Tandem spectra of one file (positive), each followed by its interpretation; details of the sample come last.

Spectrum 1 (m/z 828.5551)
mass=86.096;height=5 = C5H12N+ / mass=146.983;height=13 / mass=184.075;height=100 / mass=185.081;height=6 / mass=623.502;height=7 / mass=627.538;height=4 / mass=645.489;height=20 / mass=646.486;height=9 / mass=649.517;height=10 / mass=769.480;height=14 = C43H71NaO8P+ (loss of C3H9N) / mass=770.479;height=7 = C42H70NNaO8P+ (loss of C4H10) / mass=773.526;height=4 / mass=828.550;height=13 = precursor
-> Tentative composition C46H80NNaO8P+. Class: Glycerophospholipids. Estimated probability 0.89. tR 7.4 min.

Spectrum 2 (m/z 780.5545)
mass=146.983;height=100 / mass=184.074;height=96 / mass=575.503;height=28 / mass=576.507;height=11 / mass=577.518;height=13 / mass=578.524;height=4 / mass=597.486;height=56 / mass=598.490;height=23 / mass=599.499;height=22 / mass=600.504;height=7 / mass=721.479;height=42 = C39H71NaO8P+ (loss of C3H9N) / mass=722.482;height=21 / mass=723.495;height=18 = C39H73NaO8P+ (loss of C3H7N) / mass=724.496;height=5 / mass=780.550;height=44 = precursor
-> Tentative composition C42H80NNaO8P+. Estimated probability 0.62. tR 7.5 min.

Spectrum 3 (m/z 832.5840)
mass=146.982;height=31 = C2H5NaO4P+ / mass=184.075;height=100 / mass=478.335;height=7 / mass=502.328;height=5 / mass=576.493;height=4 / mass=645.496;height=6 / mass=646.485;height=8 / mass=649.515;height=32 / mass=650.525;height=9 / mass=651.535;height=4 / mass=770.482;height=6 / mass=773.455;height=4 / mass=773.520;height=12 / mass=774.518;height=6 / mass=832.585;height=14 = precursor
-> Tentative composition C46H84NNaO8P+. Class: Glycerophospholipids. Estimated probability 0.61. tR 7.2 min.

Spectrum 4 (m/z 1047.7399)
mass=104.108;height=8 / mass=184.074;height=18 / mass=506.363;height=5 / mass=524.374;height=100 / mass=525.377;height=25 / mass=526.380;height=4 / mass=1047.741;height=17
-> The ion is C52H109N2O14P2+. Much of the strong signal is not assigned to this ion. tR 7.2 min.

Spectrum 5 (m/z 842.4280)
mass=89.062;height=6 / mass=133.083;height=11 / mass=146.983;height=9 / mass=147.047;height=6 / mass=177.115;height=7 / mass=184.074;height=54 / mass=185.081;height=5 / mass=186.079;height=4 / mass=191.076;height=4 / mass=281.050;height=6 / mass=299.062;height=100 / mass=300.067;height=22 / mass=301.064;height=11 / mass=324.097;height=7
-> Likely siloxane background ion. A better scan would help confirm this. Estimated probability 0.92. tR 7.3 min.

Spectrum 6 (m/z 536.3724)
mass=104.109;height=16 = C5H14NO+ / mass=184.074;height=100 / mass=185.080;height=8 / mass=258.117;height=4 / mass=536.375;height=14 = precursor
-> Ion C27H55NO7P+, likely [M+H]+ of C27H54NO7P; structure open. Estimated probability 0.81. tR 7.1 min.

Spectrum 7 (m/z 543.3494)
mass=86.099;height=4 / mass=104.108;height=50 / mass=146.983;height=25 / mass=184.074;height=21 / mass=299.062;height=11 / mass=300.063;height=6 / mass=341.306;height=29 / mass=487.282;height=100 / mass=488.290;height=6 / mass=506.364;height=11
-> Neutral losses: C4H8 to 487.282. Low-mass fragments fit 104.108 C5H14NO+. Commonly read as 104.108 (choline), though other structures fit. Formula: undetermined. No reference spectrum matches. tR 7.3 min.

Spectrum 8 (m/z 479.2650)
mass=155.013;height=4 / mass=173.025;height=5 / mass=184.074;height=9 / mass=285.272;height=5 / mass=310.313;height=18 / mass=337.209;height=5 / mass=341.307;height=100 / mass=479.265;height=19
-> The ion is C24H40NaO8+. Another ion of the same compound would help confirm this. Much of the strong signal is not assigned to this ion. tR 7.0 min.

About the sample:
Sample origin: Homo sapiens
Instrument: maXis
This injection: material: plasma
Study: S aureus infection biomarkers
Keywords: GNPS, Metabolomics, plasma, human
MassIVE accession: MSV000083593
